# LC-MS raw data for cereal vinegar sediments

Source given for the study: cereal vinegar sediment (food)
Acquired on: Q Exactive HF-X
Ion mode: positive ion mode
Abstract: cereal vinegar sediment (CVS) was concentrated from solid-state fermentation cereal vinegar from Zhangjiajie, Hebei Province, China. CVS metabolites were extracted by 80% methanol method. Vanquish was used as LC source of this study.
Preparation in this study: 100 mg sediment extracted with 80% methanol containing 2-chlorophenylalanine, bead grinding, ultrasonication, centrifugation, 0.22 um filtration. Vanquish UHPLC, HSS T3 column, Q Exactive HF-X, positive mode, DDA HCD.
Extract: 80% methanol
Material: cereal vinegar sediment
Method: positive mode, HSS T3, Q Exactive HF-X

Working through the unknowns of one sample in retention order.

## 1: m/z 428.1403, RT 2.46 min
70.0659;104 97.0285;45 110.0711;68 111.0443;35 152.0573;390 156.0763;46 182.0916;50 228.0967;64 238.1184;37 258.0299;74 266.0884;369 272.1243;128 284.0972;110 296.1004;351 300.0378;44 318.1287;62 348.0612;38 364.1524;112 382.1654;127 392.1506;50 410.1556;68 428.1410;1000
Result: Precursor loses C5H8O4 to 296.1004, C6H10O5 to 266.0884. By mass alone: 111.0443 C6H7O2+, 97.0285 C5H5O2+, 70.0659 C4H8N+.

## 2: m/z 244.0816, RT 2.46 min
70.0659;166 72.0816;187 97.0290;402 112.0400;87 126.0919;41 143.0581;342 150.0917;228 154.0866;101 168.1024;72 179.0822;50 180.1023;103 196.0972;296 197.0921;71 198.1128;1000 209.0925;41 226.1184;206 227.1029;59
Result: The ion is C10H14NO6+. This ion alone may not settle the call.

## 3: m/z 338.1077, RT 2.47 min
81.0343;164(C5H5O+) 85.0291;150(C4H5O2+) 110.0719;526 125.0477;864(C6H7NO2+•) 127.0396;161(C6H7O3+) 134.0454;220(C4H8NO4+) 146.0451;227(C5H8NO4+) 156.0773;1000 178.0505;348(C9H8NO3+) 178.0868;537(C10H12NO2+) 180.0661;208(C9H10NO3+) 185.0690;198(C8H11NO4+•) 196.0608;351(C9H10NO4+) 212.0567;175(C9H10NO5+) 216.0880;145(C9H14NO5+) 224.0564;462(C10H10NO5+) 225.1242;146 242.0666;890(C10H12NO6+ loss of C2H8O4) 260.0774;161(C10H14NO7+ loss of C2H6O3) 302.0886;917(C12H16NO8+ loss of 2 H2O) 320.0978;242(C12H18NO9+ loss of H2O) 320.1353;409
Result: Likely formula C12H19NO10 ([M+H]+, ion C12H20NO10+).

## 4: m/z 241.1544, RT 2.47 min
59.0500;16(C3H7O+) 69.0342;17(C4H5O+) 81.0342;371(C5H5O+) 84.0451;234(C4H6NO+) 97.0290;22(C5H5O2+) 123.0922;17(C7H11N2+) 130.0502;115(C5H8NO3+) 151.1234;23(C9H15N2+ loss of C3H6O3) 165.1027;24(C9H13N2O+ loss of C3H8O2) 181.1339;52(C10H17N2O+ loss of C2H4O2) 183.1133;60(C9H15N2O2+ loss of C3H6O) 223.0715;70 223.1083;24 224.0922;20 241.1550;1000(C12H21N2O3+ (precursor))
Result: Ion formula probably C12H21N2O3+.

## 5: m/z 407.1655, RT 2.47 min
70.0659;133(C4H8N+) 81.0344;40(C5H5O+) 85.0292;44(C4H5O2+) 196.0969;49(C10H14NO3+) 214.1082;76(C10H16NO4+) 227.1026;85 232.1196;61(C10H18NO5+) 245.0645;69 245.1137;418(C10H17N2O5+) 257.1130;109 275.1245;563(C11H19N2O6+) 323.1244;106(C15H19N2O6+ loss of CH8O4) 353.1347;55(C16H21N2O7+ loss of 3 H2O) 371.1456;1000(C16H23N2O8+ loss of 2 H2O) 389.1547;191
Result: Likely formula C16H26N2O10 ([M+H]+, ion C16H27N2O10+).

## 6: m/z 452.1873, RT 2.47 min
85.0292;131(C4H5O2+) 110.0718;258(C5H8N3+) 111.0446;1000(C6H7O2+) 159.0772;109(C6H11N2O3+) 162.0765;168(C6H12NO4+) 213.0993;103 244.1304;135(C10H18N3O4+) 251.1026;142 254.1015;130 255.0870;105(C12H15O6+) 256.1291;116 274.1409;222(C11H20N3O5+) 279.0979;103 290.0903;117(C14H14N2O5+•) 290.1368;471(C11H20N3O6+) 320.1457;309(C12H22N3O7+) 368.1459;789(C16H22N3O7+ loss of CH8O4) 380.1443;115(C14H24N2O10+•) 398.1526;111 416.1611;138 434.1731;211 452.1899;745(C17H30N3O11+ (precursor))
Result: Ion formula probably C17H30N3O11+. This ion alone may not settle the call.

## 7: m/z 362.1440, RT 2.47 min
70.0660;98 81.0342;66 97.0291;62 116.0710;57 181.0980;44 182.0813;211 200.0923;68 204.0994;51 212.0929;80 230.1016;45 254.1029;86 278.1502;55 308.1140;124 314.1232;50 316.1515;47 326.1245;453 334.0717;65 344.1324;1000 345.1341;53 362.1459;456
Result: Ion formula probably C15H24NO9+. This ion alone may not settle the call.

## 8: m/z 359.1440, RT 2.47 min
70.0659;1000(C4H8N+) 127.0871;73(C6H11N2O+) 150.0918;247(C9H12NO+) 155.0819;283(C7H11N2O2+) 180.1025;51(C10H14NO2+) 182.1183;59(C10H16NO2+) 187.0719;235(C7H11N2O4+) 198.0768;58(C9H12NO4+) 198.1125;80(C10H16NO3+) 205.0825;83(C7H13N2O5+) 212.0564;51(C9H10NO5+) 262.1040;125 284.1250;77 311.1247;205(C14H19N2O6+ loss of CH4O2) 341.1458;81
Result: Ion formula probably C15H23N2O8+. This ion alone may not settle the call.

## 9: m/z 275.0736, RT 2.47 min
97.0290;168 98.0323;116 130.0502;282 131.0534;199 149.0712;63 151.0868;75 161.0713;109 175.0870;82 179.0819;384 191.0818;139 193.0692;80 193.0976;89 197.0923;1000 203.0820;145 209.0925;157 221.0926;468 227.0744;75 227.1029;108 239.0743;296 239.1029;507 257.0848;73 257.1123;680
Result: By mass alone: 130.0502 C5H8NO3+, 97.0290 C5H5O2+.

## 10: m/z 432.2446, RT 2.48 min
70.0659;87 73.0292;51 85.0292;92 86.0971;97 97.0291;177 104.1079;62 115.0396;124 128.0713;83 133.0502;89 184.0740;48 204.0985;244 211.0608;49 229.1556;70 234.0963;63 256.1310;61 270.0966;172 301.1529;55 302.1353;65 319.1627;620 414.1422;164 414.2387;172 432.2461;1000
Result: By mass alone: 133.0502 C5H9O4+, 128.0713 C6H10NO2+, 115.0396 C5H7O3+, 104.1079 C5H14NO+, 97.0291 C5H5O2+, 86.0971 C5H12N+, 85.0292 C4H5O2+, 73.0292 C3H5O2+, 70.0659 C4H8N+.

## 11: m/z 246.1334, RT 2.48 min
70.0659;71(C4H8N+) 72.0815;655(C4H10N+) 81.0342;62(C5H5O+) 84.0452;69(C4H6NO+) 97.0291;45(C5H5O2+) 126.0555;137(C6H8NO2+) 138.0554;42 139.0870;68 148.0608;199(C5H10NO4+ loss of C6H10O) 154.0865;43(C8H12NO2+ loss of C3H8O3) 156.0659;50(C7H10NO3+ loss of C4H10O2) 168.0657;80(C8H10NO3+ loss of C3H10O2) 177.0342;45 182.0814;363(C9H12NO3+ loss of C2H8O2) 184.0609;65(C8H10NO4+ loss of C3H10O) 198.0958;52 200.0923;518(C9H14NO4+ loss of C2H6O) 200.1273;120 205.0292;75 228.0870;1000 228.1243;61(C11H18NO4+ loss of H2O) 246.1338;507(C11H20NO5+ (precursor))
Result: Likely formula C11H19NO5 ([M+H]+, ion C11H20NO5+). Likely class: Carboxylic acids and derivatives.

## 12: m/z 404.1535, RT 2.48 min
70.0658;66(C4H8N+) 81.0343;1000(C5H5O+) 84.0813;69(C5H10N+) 85.0290;66(C4H5O2+) 97.0292;92(C5H5O2+) 111.0447;383(C6H7O2+) 114.0555;96(C5H8NO2+) 127.0394;65(C6H7O3+) 128.0712;146(C6H10NO2+) 129.1026;70 178.0982;68 179.1012;70 189.0761;77(C8H13O5+) 242.1033;279(C11H16NO5+) 272.0850;63 272.1192;69 286.1407;64 332.1458;212 358.1617;163 368.1364;295(C17H22NO8+ loss of 2 H2O) 372.1424;92 386.1519;306
Result: Ion formula probably C17H26NO10+.

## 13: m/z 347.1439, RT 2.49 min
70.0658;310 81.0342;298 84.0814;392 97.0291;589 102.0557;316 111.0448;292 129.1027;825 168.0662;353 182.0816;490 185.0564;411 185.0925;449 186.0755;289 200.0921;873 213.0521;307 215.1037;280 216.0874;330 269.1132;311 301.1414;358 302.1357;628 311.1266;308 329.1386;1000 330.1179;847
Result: Precursor loses C5H8O4 to 215.1037, C6H10O5 to 185.0925. By mass alone: 168.0662 C8H10NO3+, 129.1027 C6H13N2O+, 111.0448 C6H7O2+, 102.0557 C4H8NO2+, 97.0291 C5H5O2+, 84.0814 C5H10N+, 81.0342 C5H5O+, 70.0658 C4H8N+.

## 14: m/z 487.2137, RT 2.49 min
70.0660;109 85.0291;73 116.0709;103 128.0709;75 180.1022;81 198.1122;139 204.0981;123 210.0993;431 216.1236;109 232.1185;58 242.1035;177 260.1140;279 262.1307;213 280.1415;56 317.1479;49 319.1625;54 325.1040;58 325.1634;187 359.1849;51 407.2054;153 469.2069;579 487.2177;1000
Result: Precursor loses H2O to 469.2069, C6H10O5 to 325.1634. By mass alone: 128.0709 C6H10NO2+, 116.0709 C5H10NO2+, 85.0291 C4H5O2+, 70.0660 C4H8N+.

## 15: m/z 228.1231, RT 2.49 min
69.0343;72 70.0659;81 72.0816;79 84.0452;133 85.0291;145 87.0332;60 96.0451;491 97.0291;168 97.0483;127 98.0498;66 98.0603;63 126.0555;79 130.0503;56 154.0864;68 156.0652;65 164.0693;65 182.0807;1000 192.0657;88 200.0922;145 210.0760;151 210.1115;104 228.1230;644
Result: The ion is C11H18NO4+.

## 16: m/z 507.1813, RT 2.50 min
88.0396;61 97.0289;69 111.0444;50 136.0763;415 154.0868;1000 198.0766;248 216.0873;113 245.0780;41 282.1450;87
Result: By mass alone: 154.0868 C8H12NO2+, 136.0763 C8H10NO+, 111.0444 C6H7O2+, 97.0289 C5H5O2+, 88.0396 C3H6NO2+.

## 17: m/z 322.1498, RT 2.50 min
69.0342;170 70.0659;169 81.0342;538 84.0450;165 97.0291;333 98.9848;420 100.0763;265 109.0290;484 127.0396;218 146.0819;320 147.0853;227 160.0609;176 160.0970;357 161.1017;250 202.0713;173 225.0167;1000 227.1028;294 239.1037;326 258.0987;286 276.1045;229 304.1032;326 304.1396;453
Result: Precursor loses C6H10O5 to 160.0970. By mass alone: 146.0819 C6H12NO3+, 127.0396 C6H7O3+, 109.0290 C6H5O2+, 100.0763 C5H10NO+, 97.0291 C5H5O2+, 84.0450 C4H6NO+, 81.0342 C5H5O+, 70.0659 C4H8N+, 69.0342 C4H5O+.

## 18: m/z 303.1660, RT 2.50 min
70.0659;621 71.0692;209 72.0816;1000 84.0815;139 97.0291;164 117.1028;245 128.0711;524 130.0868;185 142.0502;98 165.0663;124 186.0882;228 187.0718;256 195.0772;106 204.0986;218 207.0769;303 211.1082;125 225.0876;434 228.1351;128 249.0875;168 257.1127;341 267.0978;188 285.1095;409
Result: Tentative formulas, best first: C12H23N4O5+ (score 0.26, explains 76%). Precursor loses C2H5NO2 to 228.1351. By mass alone: 142.0502 C6H8NO3+, 130.0868 C6H12NO2+, 128.0711 C6H10NO2+, 117.1028 C5H13N2O+, 97.0291 C5H5O2+, 84.0815 C5H10N+, 72.0816 C4H10N+, 70.0659 C4H8N+.

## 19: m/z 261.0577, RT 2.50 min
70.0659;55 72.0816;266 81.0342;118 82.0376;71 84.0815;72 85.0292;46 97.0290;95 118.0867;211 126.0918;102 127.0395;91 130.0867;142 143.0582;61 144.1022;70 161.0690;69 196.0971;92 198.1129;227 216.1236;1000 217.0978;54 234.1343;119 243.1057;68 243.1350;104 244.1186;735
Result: Ion formula probably C8H14NaO8+. This spectrum alone may not be enough to confirm it. Much of the strong signal is not assigned to this ion.

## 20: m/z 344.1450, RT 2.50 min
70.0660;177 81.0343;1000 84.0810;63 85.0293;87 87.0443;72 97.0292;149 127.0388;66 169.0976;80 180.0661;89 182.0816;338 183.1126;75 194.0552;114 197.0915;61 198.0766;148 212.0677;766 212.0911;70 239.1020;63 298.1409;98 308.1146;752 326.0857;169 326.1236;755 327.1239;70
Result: By mass alone: 169.0976 C8H13N2O2+, 97.0292 C5H5O2+, 87.0443 C4H7O2+, 85.0293 C4H5O2+, 84.0810 C5H10N+, 81.0343 C5H5O+, 70.0660 C4H8N+.

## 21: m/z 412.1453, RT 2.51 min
72.0816;89(C4H10N+) 73.0293;154(C3H5O2+) 81.0342;72(C5H5O+) 84.0817;114(C5H10N+) 85.0291;88(C4H5O2+) 97.0290;100(C5H5O2+) 102.0919;78(C5H12NO+) 118.0870;124(C5H12NO2+) 130.0867;651(C6H12NO2+) 156.0775;86 196.0968;104(C10H14NO3+) 216.1231;196(C10H18NO4+) 230.1030;155(C10H16NO5+) 232.1194;118(C10H18NO5+) 234.1348;89(C10H20NO5+) 244.1192;339(C11H18NO5+) 248.1130;131(C10H18NO6+) 262.1290;1000(C11H20NO6+) 280.1051;448 376.1630;217 394.1251;102 394.1757;543
Result: Ion formula probably C15H26NO12+.

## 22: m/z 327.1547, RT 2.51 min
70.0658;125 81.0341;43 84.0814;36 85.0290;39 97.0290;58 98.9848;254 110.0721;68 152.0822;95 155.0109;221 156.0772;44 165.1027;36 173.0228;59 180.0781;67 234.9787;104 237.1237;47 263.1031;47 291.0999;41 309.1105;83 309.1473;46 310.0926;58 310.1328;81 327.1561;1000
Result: Precursor loses C6H10O5 to 165.1027. By mass alone: 165.1027 C9H13N2O+, 156.0772 C6H10N3O2+, 152.0822 C7H10N3O+, 110.0721 C5H8N3+, 97.0290 C5H5O2+, 85.0290 C4H5O2+, 84.0814 C5H10N+, 81.0341 C5H5O+, 70.0658 C4H8N+.
